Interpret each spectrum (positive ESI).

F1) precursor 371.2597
119.086 34 C9H11+
121.101 31 C9H13+
133.102 47 C10H13+
145.102 59 C11H13+
147.117 41 C11H15+
157.102 35 C12H13+
159.118 80 C12H15+
161.133 44 C12H17+
173.133 41 C13H17+
199.149 45 C15H19+
211.149 35 C16H19+
213.166 32 C16H21+
353.249 58 C24H33O2+ (loss of H2O)
355.264 100
Annotation: Composition C24H35O3+; not identified further. RT = 4.8 min

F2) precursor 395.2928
147.081 40 C10H11O+
151.076 31 C9H11O2+
161.096 23 C11H13O+
163.076 43 C10H11O2+
175.076 38 C11H11O2+
175.113 30 C12H15O+
245.191 44 C17H25O+
255.176 24
272.130 100
273.186 40
330.245 78 C21H32NO2+ (loss of CH7NO2)
359.271 79 C22H35N2O2+ (loss of 2 H2O)
360.259 36
377.282 72 C22H37N2O3+ (loss of H2O)
Annotation: C22H39N2O4+; most likely C22H38N2O4 as [M+H]+. No structure assigned. A better scan would help confirm this. RT = 4.9 min

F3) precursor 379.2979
147.081 44 C10H11O+
151.076 25 C9H11O2+
161.096 23 C11H13O+
163.076 38 C10H11O2+
175.076 37 C11H11O2+
175.113 29 C12H15O+
245.191 40 C17H25O+
255.176 23
273.186 40
344.261 100 C22H34NO2+ (loss of H2O + NH3)
345.264 24
361.287 84 C22H37N2O2+ (loss of H2O)
362.285 22
379.298 32 C22H39N2O3+ precursor
Annotation: C22H39N2O3+; most likely C22H38N2O3 as [M+H]+. No structure assigned. RT = 5.0 min

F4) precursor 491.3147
84.081 38 C5H10N+
128.071 37 C6H10NO2+
128.108 24 C7H14NO+
130.087 54 C6H12NO2+
166.160 19 C11H20N+
183.186 37 C11H23N2+
255.172 87 C13H23N2O3+
259.135 19 C16H19O3+
327.197 39 C21H27O3+
360.220 18 C21H30NO4+
404.231 25
405.237 26 C22H33N2O5+ (loss of C5H10O)
473.303 100 C27H41N2O5+ (loss of H2O)
474.309 29
Annotation: Ion formula probably C27H43N2O6+. A better scan would help confirm this. RT = 5.0 min

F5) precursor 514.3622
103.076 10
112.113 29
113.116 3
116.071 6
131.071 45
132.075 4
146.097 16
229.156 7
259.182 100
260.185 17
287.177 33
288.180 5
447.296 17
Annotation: Ion formula probably C24H52NO10+. A better scan would help confirm this. RT = 5.1 min

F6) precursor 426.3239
105.070 13 C8H9+
121.102 12 C9H13+
147.117 15 C11H15+
159.116 30 C12H15+
161.133 11 C12H17+
173.134 12 C13H17+
228.049 15
250.180 14 C15H24NO2+
337.254 31 C24H33O+ (loss of H11NO4)
353.250 18
355.265 100 C24H35O2+ (loss of H9NO3)
356.269 32
371.261 12
373.275 15 C24H37O3+ (loss of 2 H2O + NH3)
Annotation: Likely Muricholic acid, CC(CCC(=O)O)C1CCC2C3C(O)C(O)C4CC(O)CCC4(C)C3CCC12C (C24H40O5, [M+NH4]+). Class: Steroids and steroid derivatives. RT = 5.2 min.
Ranked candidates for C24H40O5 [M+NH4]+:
- Muricholic acid, CC(CCC(=O)O)C1CCC2C3C(O)C(O)C4CC(O)CCC4(C)C3CCC12C, p=70%
- CC(CCC(=O)O)C1CCC2C3C(O)CC4CC(O)CCC4(C)C3C(O)CC12C, p=5%
- other, p=25%

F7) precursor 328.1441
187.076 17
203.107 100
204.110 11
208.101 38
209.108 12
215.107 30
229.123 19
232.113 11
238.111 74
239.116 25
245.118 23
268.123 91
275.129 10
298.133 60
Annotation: Reads as calcium adduct ion (CaC14H26NO5+). RT = 5.2 min

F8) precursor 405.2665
119.086 23 C9H11+
133.102 22 C10H13+
135.118 30 C10H15+
145.102 23 C11H13+
147.118 30 C11H15+
157.101 32 C12H13+
159.117 34 C12H15+
213.164 28 C16H21+
263.083 95
281.092 26
335.239 64
353.250 100
354.251 26
371.260 53
Annotation: Composition C24H37O5+; not identified further. RT = 5.3 min

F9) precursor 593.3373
124.076 4 C7H10NO+
180.103 100 C10H14NO2+
181.105 11
303.172 41
304.177 7
343.167 14
344.174 13
345.180 6
468.253 10
469.255 4
591.329 4
593.336 6 C33H45N4O6+ precursor
Annotation: [M+H]+ of C33H44N4O6; best candidate, uncertain: Urobilinogen, CCC1=C(C)C(Cc2[nH]c(Cc3[nH]c(CC4NC(=O)C(C)=C4CC)c(C)c3CCC(=O)O)c(CCC(=O)O)c2C)NC1=O. Class: Tetrapyrroles and derivatives. RT = 5.3 min.
Ranked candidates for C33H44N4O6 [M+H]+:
- Urobilinogen, CCC1=C(C)C(Cc2[nH]c(Cc3[nH]c(CC4NC(=O)C(C)=C4CC)c(C)c3CCC(=O)O)c(CCC(=O)O)c2C)NC1=O, p=65%
- CCC1=C(C)C(Cc2[nH]c(Cc3[nH]c(CC4NC(=O)C(CC)=C4C)c(C)c3CCC(=O)O)c(CCC(=O)O)c2C)NC1=O, p=6%
- other, p=29%

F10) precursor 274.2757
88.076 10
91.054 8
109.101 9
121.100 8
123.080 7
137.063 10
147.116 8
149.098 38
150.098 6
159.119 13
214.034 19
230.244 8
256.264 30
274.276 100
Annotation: Ion formula probably C16H36NO2+. RT = 5.4 min

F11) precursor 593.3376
124.076 6 C7H10NO+
180.103 100 C10H14NO2+
181.106 12
303.172 63
304.175 12
343.168 13
344.174 10
468.253 12
469.256 4
Annotation: [M+H]+ of C33H44N4O6; best candidate, uncertain: Urobilinogen, CCC1=C(C)C(Cc2[nH]c(Cc3[nH]c(CC4NC(=O)C(C)=C4CC)c(C)c3CCC(=O)O)c(CCC(=O)O)c2C)NC1=O. RT = 5.4 min.
Ranked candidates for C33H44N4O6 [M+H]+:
- Urobilinogen, CCC1=C(C)C(Cc2[nH]c(Cc3[nH]c(CC4NC(=O)C(C)=C4CC)c(C)c3CCC(=O)O)c(CCC(=O)O)c2C)NC1=O, p=65%
- CCC1=C(C)C(Cc2[nH]c(Cc3[nH]c(CC4NC(=O)C(CC)=C4C)c(C)c3CCC(=O)O)c(CCC(=O)O)c2C)NC1=O, p=6%
- other, p=29%

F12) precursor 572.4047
103.076 17 C5H11O2+
117.091 8 C6H13O2+
131.071 100 C6H11O3+
132.074 9
175.135 5 C9H19O3+
180.104 3
189.114 7 C9H17O4+
505.339 17 C26H49O9+ (loss of CH9NO2)
Annotation: C27H58NO11+; most likely C27H54O11 as [M+NH4]+. No structure assigned. A better scan would help confirm this. RT = 5.4 min.
Ranked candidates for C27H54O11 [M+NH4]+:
- CC(O)COC(C)COC(C)COC(C)COC(C)COC(C)COC(C)COC(C)COC(C)C(=O)O (in silico), p=13%
- CC(O)COC(C)COC(C)COC(C)C(=O)OC(C)COC(C)COC(C)COC(C)COC(C)CO, p=12%
- CC(O)COC(C)COC(C)COC(C)COC(C)COC(C)COC(C)COC(C)COCCC(=O)O, p=3%
- other, p=72%

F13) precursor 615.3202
146.058 5 C7H9NNaO+
180.103 8 C10H14NO2+
190.085 3
202.085 43
203.089 5
281.165 4
303.172 4
313.154 100
314.157 18
325.154 46
326.158 9
490.235 8
615.319 37 C33H44N4NaO6+ precursor
Annotation: Likely Urobilinogen, CCC1=C(C)C(Cc2[nH]c(Cc3[nH]c(CC4NC(=O)C(C)=C4CC)c(C)c3CCC(=O)O)c(CCC(=O)O)c2C)NC1=O (C33H44N4O6, [M+Na]+). RT = 5.4 min.
Ranked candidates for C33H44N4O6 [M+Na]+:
- Urobilinogen, CCC1=C(C)C(Cc2[nH]c(Cc3[nH]c(CC4NC(=O)C(C)=C4CC)c(C)c3CCC(=O)O)c(CCC(=O)O)c2C)NC1=O, p=72%
- CCC1=C(C)C(Cc2[nH]c(Cc3[nH]c(CC4NC(=O)C(CC)=C4C)c(C)c3CCC(=O)O)c(CCC(=O)O)c2C)NC1=O, p=8%
- other, p=20%

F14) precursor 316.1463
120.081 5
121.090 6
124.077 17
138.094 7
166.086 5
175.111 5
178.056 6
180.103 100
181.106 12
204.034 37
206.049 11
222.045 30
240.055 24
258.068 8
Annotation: Reads as calcium adduct ion (CaC13H26NO5+). RT = 5.4 min

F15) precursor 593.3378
124.076 7 C7H10NO+
180.103 100 C10H14NO2+
181.106 12
303.172 53
304.176 10
343.168 13
344.175 10 C22H22N3O+
468.253 9
Annotation: [M+H]+ of C33H44N4O6; best candidate, uncertain: Urobilinogen, CCC1=C(C)C(Cc2[nH]c(Cc3[nH]c(CC4NC(=O)C(C)=C4CC)c(C)c3CCC(=O)O)c(CCC(=O)O)c2C)NC1=O. Class: Tetrapyrroles and derivatives. RT = 5.4 min.
Ranked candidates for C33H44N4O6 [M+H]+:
- Urobilinogen, CCC1=C(C)C(Cc2[nH]c(Cc3[nH]c(CC4NC(=O)C(C)=C4CC)c(C)c3CCC(=O)O)c(CCC(=O)O)c2C)NC1=O, p=65%
- CCC1=C(C)C(Cc2[nH]c(Cc3[nH]c(CC4NC(=O)C(CC)=C4C)c(C)c3CCC(=O)O)c(CCC(=O)O)c2C)NC1=O, p=6%
- other, p=29%

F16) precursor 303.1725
96.081 6 C6H10N+
109.101 4 C8H13+
120.081 4
121.088 6 C5H13O3+
124.077 23 C7H10NO+
133.100 4
138.093 11 C8H12NO+
145.101 4 C11H13+
149.100 4
151.077 3
162.092 5 C10H12NO+
180.103 100 C10H14NO2+
181.107 12
191.108 4
Annotation: Ion formula probably C17H23N2O3+. RT = 5.4 min

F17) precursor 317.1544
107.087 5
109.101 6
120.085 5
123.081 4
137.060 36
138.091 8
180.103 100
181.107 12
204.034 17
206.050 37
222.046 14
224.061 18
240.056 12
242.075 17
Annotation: Formula candidates: C14H25N2O4S+ (81% of fragment height). RT = 5.5 min

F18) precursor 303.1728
96.083 6
109.103 5 C8H13+
113.062 6
120.083 8 C8H10N+
121.089 7
123.080 6 C8H11O+
124.077 22 C7H10NO+
133.104 5
136.113 5 C9H14N+
138.093 22 C8H12NO+
159.117 4 C12H15+
180.103 100 C10H14NO2+
181.108 10
191.108 9 C12H15O2+
Annotation: Ion formula probably C17H23N2O3+. A better scan would help confirm this. RT = 5.5 min

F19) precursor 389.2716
133.101 38 C10H13+
135.118 37 C10H15+
145.102 55 C11H13+
147.117 44 C11H15+
159.118 69 C12H15+
161.133 43 C12H17+
199.149 32 C15H19+
213.165 33 C16H21+
327.270 32 C23H35O+ (loss of CH2O3)
335.241 45 C24H31O+ (loss of 3 H2O)
352.324 100
353.249 87 C24H33O2+ (loss of 2 H2O)
355.266 68
369.352 35
Annotation: Composition C24H37O4+; not identified further. A better scan would help confirm this. RT = 5.6 min

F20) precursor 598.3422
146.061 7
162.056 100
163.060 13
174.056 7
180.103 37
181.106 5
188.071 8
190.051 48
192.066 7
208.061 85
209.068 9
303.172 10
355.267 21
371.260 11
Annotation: Formula candidates: C34H48NO8+ (100% of fragment height). RT = 5.6 min

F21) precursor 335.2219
83.050 8 C5H7O+
91.055 7 C7H7+
97.065 13 C6H9O+
105.069 8 C8H9+
107.087 8 C8H11+
119.086 8 C9H11+
123.083 11
125.097 8 C8H13O+
131.085 8 C10H11+
136.120 7
147.118 7 C11H15+
169.088 9 C9H13O3+
333.200 8
335.222 100 C20H31O4+ precursor
Annotation: Ion formula probably C20H31O4+. RT = 5.7 min

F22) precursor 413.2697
95.087 17 C7H11+
107.086 18 C8H11+
109.102 19 C8H13+
121.102 18 C9H13+
135.118 25 C10H15+
145.102 22 C11H13+
147.118 25 C11H15+
159.118 33 C12H15+
161.133 28 C12H17+
173.134 20 C13H17+
213.165 18 C16H21+
378.341 21
397.314 50
413.269 100 C24H38NaO4+ precursor
Annotation: Composition C24H38NaO4+; not identified further. RT = 5.8 min

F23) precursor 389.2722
119.086 29 C9H11+
121.103 31 C9H13+
145.101 53 C11H13+
147.118 100 C11H15+
159.118 26 C12H15+
161.134 33 C12H17+
199.149 33 C15H19+
213.166 27 C16H21+
228.049 24
309.261 32 C23H33+ (loss of CH4O4)
325.255 71 C23H33O+ (loss of CH2O2 + H2O)
327.270 36 C23H35O+ (loss of CH2O3)
353.249 26 C24H33O2+ (loss of 2 H2O)
355.266 48
Annotation: [M+H]+ of C24H36O4; best candidate, uncertain: 3,12-Diketocholanic acid, CC(CCC(=O)O)C1CCC2C3CCC4CC(=O)CCC4(C)C3CC(=O)C12C. RT = 5.9 min.
Ranked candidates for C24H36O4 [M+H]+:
- 3,12-Diketocholanic acid, CC(CCC(=O)O)C1CCC2C3CCC4CC(=O)CCC4(C)C3CC(=O)C12C, p=63%
- 7,12-Dioxo-5beta-cholan-24-oic acid, CC(CCC(=O)O)C1CCC2C3C(=O)CC4CCCCC4(C)C3CC(=O)C12C, p=3%
- other, p=34%

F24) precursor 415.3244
95.086 29 C7H11+
109.103 31 C8H13+
119.086 47 C9H11+
121.101 26 C9H13+
135.118 20 C10H15+
145.102 20 C11H13+
147.118 43 C11H15+
149.132 21 C11H17+
159.119 26 C12H15+
161.133 30 C12H17+
201.165 20 C15H21+
253.196 19 C19H25+
255.213 42 C19H27+
413.270 100
Annotation: C27H43O3+; most likely C27H46O5 as [M+H-2H2O]+. No structure assigned. A better scan would help confirm this. RT = 5.9 min.
Ranked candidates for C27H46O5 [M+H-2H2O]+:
- 1beta,3alpha,7alpha-trihydroxy-5beta-cholestan-26-oic acid, CC(CCCC(C)C1CCC2C3C(O)CC4CC(O)CC(O)C4(C)C3CCC12C)C(=O)O, p=24%
- CC(CCCC(C)C1CCC2C3C(O)C(O)C4CC(O)CCC4(C)C3CCC12C)C(=O)O, p=20%
- CC(CCCC(C)C1CCC2C3CC(O)C4(O)CC(O)CCC4(C)C3CCC12C)C(=O)O, p=4%
- CC(CCCC(C)C1CC(O)C2C3C(O)CC4CC(O)CCC4(C)C3CCC12C)C(=O)O, p=3%
- other, p=49%

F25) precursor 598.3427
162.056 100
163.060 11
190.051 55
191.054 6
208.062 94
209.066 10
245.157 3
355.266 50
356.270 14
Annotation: Formula candidates: C34H48NO8+ (98% of fragment height). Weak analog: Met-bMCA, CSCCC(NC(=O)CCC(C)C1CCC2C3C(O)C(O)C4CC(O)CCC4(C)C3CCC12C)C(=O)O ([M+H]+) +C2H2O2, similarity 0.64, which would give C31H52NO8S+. RT = 5.9 min

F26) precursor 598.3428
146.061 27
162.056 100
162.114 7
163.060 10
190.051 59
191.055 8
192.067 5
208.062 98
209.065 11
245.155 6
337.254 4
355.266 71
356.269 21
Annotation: Formula candidates: C31H52NO8S+ (100% of fragment height); C34H48NO8+ (96% of fragment height). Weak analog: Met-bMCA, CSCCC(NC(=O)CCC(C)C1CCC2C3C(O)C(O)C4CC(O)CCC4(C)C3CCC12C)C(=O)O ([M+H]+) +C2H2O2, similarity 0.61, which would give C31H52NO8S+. RT = 5.9 min

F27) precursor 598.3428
162.056 100 C9H8NO2+
163.059 11
190.051 52 C10H8NO3+
191.055 7
208.062 78 C10H10NO4+
209.065 9
245.155 4
355.266 54 C24H35O2+
356.270 14
Annotation: Ion formula probably C34H48NO8+. Another ion of the same compound would help confirm this. RT = 5.9 min

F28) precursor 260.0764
159.069 3
175.046 6
200.072 6 C12H10NO2+ (loss of C2H4S)
203.042 22
204.046 3
212.072 5 C13H10NO2+ (loss of CH4S)
216.050 15 C12H10NOS+ (loss of C2H4O)
217.055 4
228.049 4 C13H10NOS+ (loss of CH4O)
230.029 12 C12H8NO2S+ (loss of C2H6)
245.052 100
246.056 16
247.050 4
260.076 8 C14H14NO2S+ precursor
Annotation: C14H14NO2S+; most likely C14H13NO2S as [M+H]+. No structure assigned. RT = 6.0 min

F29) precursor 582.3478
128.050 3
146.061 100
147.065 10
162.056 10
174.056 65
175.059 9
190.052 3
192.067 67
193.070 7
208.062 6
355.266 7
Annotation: Formula candidates: C34H48NO7+ (100% of fragment height). RT = 6.0 min

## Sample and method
Source: Mus musculus
Instrument: maXis
Study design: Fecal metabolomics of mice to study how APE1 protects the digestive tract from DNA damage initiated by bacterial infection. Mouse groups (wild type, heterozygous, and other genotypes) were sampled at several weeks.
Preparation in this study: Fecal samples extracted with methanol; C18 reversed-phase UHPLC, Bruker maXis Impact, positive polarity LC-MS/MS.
Sample: method: C18 RP-UHPLC, positive mode, maXis Impact; extract: methanol; material: feces
Title: SEED Mouse Fecal
Keywords: mouse, fecal, SEED
